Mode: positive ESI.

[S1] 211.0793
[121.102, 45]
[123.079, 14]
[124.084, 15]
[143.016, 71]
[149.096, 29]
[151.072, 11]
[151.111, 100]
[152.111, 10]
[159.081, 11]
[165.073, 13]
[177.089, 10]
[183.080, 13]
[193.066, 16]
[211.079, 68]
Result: Likely formula C11H14O2S ([M+H]+, ion C11H15O2S+). This scan alone may not settle the call. tR 3.1 min.
Ranked candidates for C11H14O2S [M+H]+: Lopac-T-9567, C=CC(C)=CC1(C)SC(=O)C(C)=C1O: 0.38 | CC=CC(C)=CC1(C)SC(=O)C=C1O: 0.15 | C=CC(C)=CC1(C)SC(O)=C(C)C1=O: 0.04 | none of these: 0.43
Assigned peaks: 123.079: C8H11O+ | 143.016: C6H7O2S+ | 149.096: C10H13O+ | 151.111: C10H15O+ | 159.081: C11H11O+ | 165.073: C10H13S+ | 211.079: precursor

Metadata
Species: Salinispora oceanensis
MS platform: 6520 Quadrupole Time-of-Flight LC/MS
Extract: ethyl acetate
Strain: CNT_403
Setting: isolation site: Fiji
Time: day 7
Medium: A1 medium
Dataset: Salinispora chemotyping project
